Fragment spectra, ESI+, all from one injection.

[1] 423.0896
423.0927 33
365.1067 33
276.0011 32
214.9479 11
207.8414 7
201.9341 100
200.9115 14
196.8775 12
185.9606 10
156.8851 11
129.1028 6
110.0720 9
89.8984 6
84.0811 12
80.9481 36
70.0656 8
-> Reads as inorganic or metal-containing ion. (p = 0.80). tR 15 s.

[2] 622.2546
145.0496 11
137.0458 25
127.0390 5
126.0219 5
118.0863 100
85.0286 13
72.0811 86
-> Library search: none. No formula scored well. Small ions: 145.0496 C6H9O4+, 137.0458 C5H5N4O+, 127.0390 C6H7O3+, 118.0863 C5H12NO2+, 85.0286 C4H5O2+, 72.0811 C4H10N+. tR 20 s.

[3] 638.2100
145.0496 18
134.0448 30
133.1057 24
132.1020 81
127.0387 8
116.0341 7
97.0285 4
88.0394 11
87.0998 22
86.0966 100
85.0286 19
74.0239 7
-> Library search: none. Formula candidates: C29H36NO15+ (score 0.14, explains 77%). Small ions: 145.0496 C6H9O4+, 132.1020 C6H14NO2+, 127.0387 C6H7O3+, 116.0341 C4H6NO3+, 88.0394 C3H6NO2+, 86.0966 C5H12N+, 85.0286 C4H5O2+, 74.0239 C2H4NO2+. Commonly read as 86.0966 (leucine or isoleucine immonium), though other structures fit. tR 20 s.

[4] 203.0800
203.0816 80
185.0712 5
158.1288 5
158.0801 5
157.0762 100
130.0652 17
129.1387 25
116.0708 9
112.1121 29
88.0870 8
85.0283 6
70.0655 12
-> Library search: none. No formula scored well. Small ions: 157.0762 C10H9N2+, 130.0652 C9H8N+, 88.0870 C3H10N3+, 85.0283 C4H5O2+, 70.0655 C4H8N+. Commonly read as 130.0652 (indole methylene), though other structures fit. tR 24 s.

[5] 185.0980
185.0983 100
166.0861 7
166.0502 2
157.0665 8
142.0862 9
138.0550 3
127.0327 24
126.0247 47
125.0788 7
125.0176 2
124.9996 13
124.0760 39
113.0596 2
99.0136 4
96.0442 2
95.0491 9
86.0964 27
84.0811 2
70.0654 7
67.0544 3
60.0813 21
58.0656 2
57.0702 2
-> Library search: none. No formula scored well. Neutral losses: C2H4 to 157.0665, C3H9N to 126.0247. Small ions: 95.0491 C6H7O+, 67.0544 C5H7+. tR 30 s.

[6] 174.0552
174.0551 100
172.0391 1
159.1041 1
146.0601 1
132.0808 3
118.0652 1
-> Likely formula C10H7NO2 ([M+H]+, ion C10H8NO2+). tR 116 s.

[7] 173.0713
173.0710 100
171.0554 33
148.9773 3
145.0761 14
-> Tentative composition C10H9N2O+. tR 179 s.

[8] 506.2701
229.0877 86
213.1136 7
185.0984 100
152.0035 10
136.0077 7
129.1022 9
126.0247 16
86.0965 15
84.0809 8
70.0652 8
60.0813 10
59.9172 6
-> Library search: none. No formula scored well. Small ions: 129.1022 C6H13N2O+, 86.0965 C5H12N+, 84.0809 C5H10N+, 70.0652 C4H8N+, 60.0813 C3H10N+. Commonly read as 86.0965 (leucine or isoleucine immonium), though other structures fit. tR 204 s.

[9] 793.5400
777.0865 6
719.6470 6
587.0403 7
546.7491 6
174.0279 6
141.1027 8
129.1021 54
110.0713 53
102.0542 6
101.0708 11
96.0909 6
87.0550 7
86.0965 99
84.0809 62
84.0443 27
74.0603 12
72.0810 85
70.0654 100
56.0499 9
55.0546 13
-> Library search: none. No formula scored well. Small ions: 141.1027 C7H13N2O+, 129.1021 C6H13N2O+, 110.0713 C5H8N3+, 101.0708 C4H9N2O+, 87.0550 C3H7N2O+, 86.0965 C5H12N+, 84.0809 C5H10N+, 84.0443 C4H6NO+, 74.0603 C3H8NO+, 72.0810 C4H10N+, 70.0654 C4H8N+, 56.0499 C3H6N+, 55.0546 C4H7+. Commonly read as 110.0713 (histidine immonium), 86.0965 (leucine or isoleucine immonium), 84.0809 (lysine or pipecolate immonium), though other structures fit. tR 216 s.

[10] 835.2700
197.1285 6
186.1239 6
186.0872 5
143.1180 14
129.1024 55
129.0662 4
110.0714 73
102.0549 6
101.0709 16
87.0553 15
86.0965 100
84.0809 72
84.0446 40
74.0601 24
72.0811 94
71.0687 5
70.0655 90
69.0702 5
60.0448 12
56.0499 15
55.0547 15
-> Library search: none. No formula scored well. Small ions: 143.1180 C7H15N2O+, 129.1024 C6H13N2O+, 110.0714 C5H8N3+, 102.0549 C4H8NO2+, 101.0709 C4H9N2O+, 87.0553 C3H7N2O+, 86.0965 C5H12N+, 84.0809 C5H10N+, 84.0446 C4H6NO+, 74.0601 C3H8NO+, 72.0811 C4H10N+, 70.0655 C4H8N+, 60.0448 C2H6NO+, 56.0499 C3H6N+, 55.0547 C4H7+. Commonly read as 110.0714 (histidine immonium), 86.0965 (leucine or isoleucine immonium), 84.0809 (lysine or pipecolate immonium), though other structures fit. tR 217 s.

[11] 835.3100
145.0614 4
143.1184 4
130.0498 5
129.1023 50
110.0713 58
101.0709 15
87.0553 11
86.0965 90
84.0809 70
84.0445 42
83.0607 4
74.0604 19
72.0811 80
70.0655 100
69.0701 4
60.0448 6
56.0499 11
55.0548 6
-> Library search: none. No formula scored well. Small ions: 130.0498 C5H8NO3+, 129.1023 C6H13N2O+, 110.0713 C5H8N3+, 101.0709 C4H9N2O+, 87.0553 C3H7N2O+, 86.0965 C5H12N+, 84.0809 C5H10N+, 84.0445 C4H6NO+, 74.0604 C3H8NO+, 72.0811 C4H10N+, 70.0655 C4H8N+, 60.0448 C2H6NO+, 56.0499 C3H6N+, 55.0548 C4H7+. Commonly read as 110.0713 (histidine immonium), 86.0965 (leucine or isoleucine immonium), 84.0809 (lysine or pipecolate immonium), though other structures fit. tR 219 s.

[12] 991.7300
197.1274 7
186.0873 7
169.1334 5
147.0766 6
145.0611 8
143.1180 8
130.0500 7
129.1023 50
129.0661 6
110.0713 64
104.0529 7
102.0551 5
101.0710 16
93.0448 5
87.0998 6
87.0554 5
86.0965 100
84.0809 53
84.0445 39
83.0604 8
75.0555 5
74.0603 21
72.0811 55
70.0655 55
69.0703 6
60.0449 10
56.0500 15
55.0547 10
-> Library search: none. No formula scored well. Small ions: 169.1334 C9H17N2O+, 147.0766 C5H11N2O3+, 145.0611 C5H9N2O3+, 143.1180 C7H15N2O+, 130.0500 C5H8NO3+, 129.1023 C6H13N2O+, 129.0661 C5H9N2O2+, 110.0713 C5H8N3+, 101.0710 C4H9N2O+, 93.0448 C5H5N2+, 87.0554 C3H7N2O+, 86.0965 C5H12N+, 84.0809 C5H10N+, 84.0445 C4H6NO+, 83.0604 C4H7N2+, 75.0555 C2H7N2O+, 74.0603 C3H8NO+, 72.0811 C4H10N+, 70.0655 C4H8N+, 69.0703 C5H9+, 60.0449 C2H6NO+, 56.0500 C3H6N+, 55.0547 C4H7+. Commonly read as 110.0713 (histidine immonium), 86.0965 (leucine or isoleucine immonium), 84.0809 (lysine or pipecolate immonium), though other structures fit. tR 219 s.

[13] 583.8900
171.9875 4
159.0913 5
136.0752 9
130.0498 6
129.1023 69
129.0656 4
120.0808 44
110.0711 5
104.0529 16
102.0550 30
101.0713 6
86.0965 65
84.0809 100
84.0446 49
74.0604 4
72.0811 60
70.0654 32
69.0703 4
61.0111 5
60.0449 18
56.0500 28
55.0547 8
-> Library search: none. No formula scored well. Small ions: 159.0913 C10H11N2+, 130.0498 C5H8NO3+, 129.1023 C6H13N2O+, 120.0808 C8H10N+, 110.0711 C5H8N3+, 102.0550 C4H8NO2+, 101.0713 C4H9N2O+, 86.0965 C5H12N+, 84.0809 C5H10N+, 84.0446 C4H6NO+, 72.0811 C4H10N+, 70.0654 C4H8N+, 60.0449 C2H6NO+, 56.0500 C3H6N+, 55.0547 C4H7+. Commonly read as 120.0808 (phenylalanine immonium), 86.0965 (leucine or isoleucine immonium), 84.0809 (lysine or pipecolate immonium), though other structures fit. tR 231 s.

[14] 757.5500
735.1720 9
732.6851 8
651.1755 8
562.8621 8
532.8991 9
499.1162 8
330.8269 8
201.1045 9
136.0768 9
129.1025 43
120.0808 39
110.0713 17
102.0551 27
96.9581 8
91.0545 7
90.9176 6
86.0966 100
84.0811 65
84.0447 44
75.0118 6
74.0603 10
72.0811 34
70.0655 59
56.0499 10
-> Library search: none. No formula scored well. Small ions: 129.1025 C6H13N2O+, 120.0808 C8H10N+, 110.0713 C5H8N3+, 102.0551 C4H8NO2+, 91.0545 C7H7+, 86.0966 C5H12N+, 84.0811 C5H10N+, 84.0447 C4H6NO+, 74.0603 C3H8NO+, 72.0811 C4H10N+, 70.0655 C4H8N+, 56.0499 C3H6N+. Commonly read as 120.0808 (phenylalanine immonium), 110.0713 (histidine immonium), 86.0966 (leucine or isoleucine immonium), though other structures fit. tR 237 s.

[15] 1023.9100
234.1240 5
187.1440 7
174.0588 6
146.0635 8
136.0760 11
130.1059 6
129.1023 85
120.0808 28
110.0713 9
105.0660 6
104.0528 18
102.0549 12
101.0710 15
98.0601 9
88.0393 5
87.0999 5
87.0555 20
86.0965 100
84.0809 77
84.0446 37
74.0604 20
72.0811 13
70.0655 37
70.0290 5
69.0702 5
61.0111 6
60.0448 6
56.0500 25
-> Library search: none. No formula scored well. Small ions: 136.0760 C8H10NO+, 129.1023 C6H13N2O+, 120.0808 C8H10N+, 110.0713 C5H8N3+, 105.0660 C3H9N2O2+, 102.0549 C4H8NO2+, 101.0710 C4H9N2O+, 98.0601 C5H8NO+, 87.0555 C3H7N2O+, 86.0965 C5H12N+, 84.0809 C5H10N+, 84.0446 C4H6NO+, 74.0604 C3H8NO+, 72.0811 C4H10N+, 70.0655 C4H8N+, 70.0290 C3H4NO+, 60.0448 C2H6NO+, 56.0500 C3H6N+. Commonly read as 120.0808 (phenylalanine immonium), 86.0965 (leucine or isoleucine immonium), 84.0809 (lysine or pipecolate immonium), though other structures fit. tR 239 s.

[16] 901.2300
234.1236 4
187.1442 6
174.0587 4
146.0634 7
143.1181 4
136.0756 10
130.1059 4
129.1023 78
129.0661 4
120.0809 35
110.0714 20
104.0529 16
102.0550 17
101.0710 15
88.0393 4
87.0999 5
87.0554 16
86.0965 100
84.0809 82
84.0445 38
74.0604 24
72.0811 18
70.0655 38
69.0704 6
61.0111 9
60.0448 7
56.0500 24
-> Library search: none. No formula scored well. Small ions: 136.0756 C8H10NO+, 129.1023 C6H13N2O+, 120.0809 C8H10N+, 110.0714 C5H8N3+, 102.0550 C4H8NO2+, 101.0710 C4H9N2O+, 87.0554 C3H7N2O+, 86.0965 C5H12N+, 84.0809 C5H10N+, 84.0445 C4H6NO+, 74.0604 C3H8NO+, 72.0811 C4H10N+, 70.0655 C4H8N+, 69.0704 C5H9+, 60.0448 C2H6NO+, 56.0500 C3H6N+. Commonly read as 120.0809 (phenylalanine immonium), 110.0714 (histidine immonium), 86.0965 (leucine or isoleucine immonium), though other structures fit. tR 240 s.

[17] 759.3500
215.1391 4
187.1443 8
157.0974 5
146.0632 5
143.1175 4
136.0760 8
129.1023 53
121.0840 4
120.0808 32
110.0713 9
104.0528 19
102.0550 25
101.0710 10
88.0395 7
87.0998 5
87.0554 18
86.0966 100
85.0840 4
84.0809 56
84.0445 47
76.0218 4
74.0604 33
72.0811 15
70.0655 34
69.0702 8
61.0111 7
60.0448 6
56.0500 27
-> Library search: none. No formula scored well. Small ions: 157.0974 C7H13N2O2+, 136.0760 C8H10NO+, 129.1023 C6H13N2O+, 120.0808 C8H10N+, 110.0713 C5H8N3+, 102.0550 C4H8NO2+, 101.0710 C4H9N2O+, 88.0395 C3H6NO2+, 87.0554 C3H7N2O+, 86.0966 C5H12N+, 84.0809 C5H10N+, 84.0445 C4H6NO+, 74.0604 C3H8NO+, 72.0811 C4H10N+, 70.0655 C4H8N+, 69.0702 C5H9+, 60.0448 C2H6NO+, 56.0500 C3H6N+. Commonly read as 120.0808 (phenylalanine immonium), 86.0966 (leucine or isoleucine immonium), 84.0809 (lysine or pipecolate immonium), though other structures fit. tR 240 s.

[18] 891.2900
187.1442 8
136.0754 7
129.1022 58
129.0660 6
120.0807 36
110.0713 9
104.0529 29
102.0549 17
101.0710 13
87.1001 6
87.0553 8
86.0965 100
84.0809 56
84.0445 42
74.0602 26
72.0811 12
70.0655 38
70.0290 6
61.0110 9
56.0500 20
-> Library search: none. No formula scored well. Small ions: 129.1022 C6H13N2O+, 129.0660 C5H9N2O2+, 120.0807 C8H10N+, 110.0713 C5H8N3+, 102.0549 C4H8NO2+, 101.0710 C4H9N2O+, 87.0553 C3H7N2O+, 86.0965 C5H12N+, 84.0809 C5H10N+, 84.0445 C4H6NO+, 74.0602 C3H8NO+, 72.0811 C4H10N+, 70.0655 C4H8N+, 70.0290 C3H4NO+, 56.0500 C3H6N+. Commonly read as 120.0807 (phenylalanine immonium), 86.0965 (leucine or isoleucine immonium), 84.0809 (lysine or pipecolate immonium), though other structures fit. tR 244 s.

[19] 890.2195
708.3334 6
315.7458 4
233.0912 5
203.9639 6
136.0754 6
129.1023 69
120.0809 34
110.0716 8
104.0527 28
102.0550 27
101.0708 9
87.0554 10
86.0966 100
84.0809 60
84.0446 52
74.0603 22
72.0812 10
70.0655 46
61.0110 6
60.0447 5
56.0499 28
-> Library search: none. No formula scored well. Small ions: 129.1023 C6H13N2O+, 120.0809 C8H10N+, 110.0716 C5H8N3+, 102.0550 C4H8NO2+, 101.0708 C4H9N2O+, 87.0554 C3H7N2O+, 86.0966 C5H12N+, 84.0809 C5H10N+, 84.0446 C4H6NO+, 74.0603 C3H8NO+, 72.0812 C4H10N+, 70.0655 C4H8N+, 60.0447 C2H6NO+, 56.0499 C3H6N+. Commonly read as 120.0809 (phenylalanine immonium), 86.0966 (leucine or isoleucine immonium), 84.0809 (lysine or pipecolate immonium), though other structures fit. tR 244 s.

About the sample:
Organism: Mus musculus
MS platform: Q Exactive
Preparation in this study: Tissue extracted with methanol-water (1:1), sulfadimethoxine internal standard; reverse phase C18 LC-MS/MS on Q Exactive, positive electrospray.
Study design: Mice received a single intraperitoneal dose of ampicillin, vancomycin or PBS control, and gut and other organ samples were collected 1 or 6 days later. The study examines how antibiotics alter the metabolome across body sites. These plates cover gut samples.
Extract: methanol-water (1:1)
Material: liver
Method: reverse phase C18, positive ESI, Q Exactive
Project: ABX 3D Mouse Plates 1-16
